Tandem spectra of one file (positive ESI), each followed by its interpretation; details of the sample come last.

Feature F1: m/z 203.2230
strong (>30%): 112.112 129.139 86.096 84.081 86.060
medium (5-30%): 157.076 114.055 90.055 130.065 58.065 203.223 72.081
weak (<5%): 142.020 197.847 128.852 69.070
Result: [M+H]+ of C10H26N4, probably Spermine, NCCCNCCCCNCCCN. Elutes at 63 s.

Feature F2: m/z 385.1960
strong (>30%): 220.118 [C9H18NO5+] 90.055 [C3H8NO2+]
medium (5-30%): 120.081 [C8H10N+] 98.024 [C4H4NO2+] 202.108 57.070 [C4H9+] 184.098 176.016 116.035 [C4H6NO3+] 339.079 85.065 [C5H9O+] 142.086 [C7H12NO2+] 192.012 103.875 70.065 [C4H8N+] 88.931 72.044 [C3H6NO+]
Result: Best ion formula, uncertain: C18H29N2O7+. (p = 0.85). Elutes at 99 s.

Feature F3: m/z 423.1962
strong (>30%): 86.096 [C5H12N+]
medium (5-30%): 405.187 [C17H29N2O9+] 84.045 [C4H6NO+] 276.145 [C12H22NO6+] 132.102 [C6H14NO2+] 69.070 [C5H9+] 227.222 85.028 [C4H5O2+] 363.984 364.858 72.081 [C4H10N+] 69.033 [C4H5O+] 203.886 167.974 60.021 50.898 55.975
Result: Ion C17H31N2O10+, likely [M+H]+ of C17H30N2O10; structure open. Class: Carboxylic acids and derivatives. (p = 0.71). Elutes at 133 s.

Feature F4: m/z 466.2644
strong (>30%): 269.174 [C15H25O4+]
medium (5-30%): 251.163 [C15H23O3+] 233.153 [C15H21O2+] 85.028 [C4H5O2+] 86.096 70.065 107.085 [C8H11+] 193.122 [C12H17O2+] 215.143 [C15H19O+] 93.070 [C7H9+] 151.111 [C10H15O+] 133.101 [C10H13+] 173.132 [C13H17+] 179.107 [C11H15O2+] 105.070 [C8H9+]
weak (<5%): 187.148 [C14H19+] 95.085 [C7H11+] 129.102 81.070 [C6H9+] 121.101 147.117 191.143 84.044 416.143 159.116 240.283 205.157 135.080 149.134 273.949 132.076 119.086 84.081 50.059
Result: [M+NH4]+ of C21H36O10; probably Atractyloside A, CC(C)(OC1OC(CO)C(O)C(O)C1O)C1CCC(O)(CO)C2CC(=O)C(C)(O)C2C1 or a near isomer. (p = 0.72). Elutes at 215 s.
Structure candidates for C21H36O10 [M+NH4]+, most likely first: 0.72 Atractyloside A, CC(C)(OC1OC(CO)C(O)C(O)C1O)C1CCC(O)(CO)C2CC(=O)C(C)(O)C2C1; 0.28 other

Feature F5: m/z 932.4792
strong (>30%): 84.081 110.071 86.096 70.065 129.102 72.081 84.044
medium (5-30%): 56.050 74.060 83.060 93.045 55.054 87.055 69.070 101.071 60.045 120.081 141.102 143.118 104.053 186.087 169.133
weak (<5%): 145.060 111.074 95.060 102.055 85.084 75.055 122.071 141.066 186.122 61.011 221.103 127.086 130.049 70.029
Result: By mass alone: 143.118 C7H15N2O+, 120.081 C8H10N+, 110.071 C5H8N3+, 101.071 C4H9N2O+, 93.045 C5H5N2+, 87.055 C3H7N2O+, 86.096 C5H12N+, 84.081 C5H10N+, 84.044 C4H6NO+, 83.060 C4H7N2+, 74.060 C3H8NO+, 72.081 C4H10N+, 70.065 C4H8N+, 69.070 C5H9+, 60.045 C2H6NO+, 56.050 C3H6N+, 55.054 C4H7+. Often a marker: 110.071 (histidine immonium), 86.096 (leucine or isoleucine immonium), 84.081 (lysine or pipecolate immonium); isomers are possible. Elutes at 247 s.

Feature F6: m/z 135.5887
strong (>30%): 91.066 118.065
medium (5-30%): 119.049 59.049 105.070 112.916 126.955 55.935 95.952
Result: Not annotated. Elutes at 248 s.

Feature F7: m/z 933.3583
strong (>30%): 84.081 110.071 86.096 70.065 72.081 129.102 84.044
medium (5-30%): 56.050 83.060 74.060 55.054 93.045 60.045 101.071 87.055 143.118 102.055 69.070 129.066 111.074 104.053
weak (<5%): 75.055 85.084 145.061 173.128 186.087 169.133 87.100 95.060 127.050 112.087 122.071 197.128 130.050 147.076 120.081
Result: By mass alone: 143.118 C7H15N2O+, 129.102 C6H13N2O+, 129.066 C5H9N2O2+, 110.071 C5H8N3+, 102.055 C4H8NO2+, 101.071 C4H9N2O+, 93.045 C5H5N2+, 87.055 C3H7N2O+, 86.096 C5H12N+, 84.081 C5H10N+, 84.044 C4H6NO+, 83.060 C4H7N2+, 74.060 C3H8NO+, 72.081 C4H10N+, 70.065 C4H8N+, 69.070 C5H9+, 60.045 C2H6NO+, 56.050 C3H6N+, 55.054 C4H7+. Often a marker: 110.071 (histidine immonium), 86.096 (leucine or isoleucine immonium), 84.081 (lysine or pipecolate immonium); isomers are possible. Elutes at 248 s.

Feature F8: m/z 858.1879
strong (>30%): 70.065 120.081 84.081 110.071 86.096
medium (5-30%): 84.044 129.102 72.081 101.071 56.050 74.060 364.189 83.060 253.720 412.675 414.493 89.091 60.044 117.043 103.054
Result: By mass alone: 129.102 C6H13N2O+, 120.081 C8H10N+, 110.071 C5H8N3+, 103.054 C8H7+, 101.071 C4H9N2O+, 86.096 C5H12N+, 84.081 C5H10N+, 84.044 C4H6NO+, 83.060 C4H7N2+, 74.060 C3H8NO+, 72.081 C4H10N+, 70.065 C4H8N+, 60.044 C2H6NO+, 56.050 C3H6N+. Often a marker: 120.081 (phenylalanine immonium), 110.071 (histidine immonium), 86.096 (leucine or isoleucine immonium); isomers are possible. Elutes at 279 s.

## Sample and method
Organism: Mus musculus
Instrument: Q Exactive
Material: kidney
Extract: 70% methanol
Genotype: wild type
Project: BAAT knockout mouse metabolome
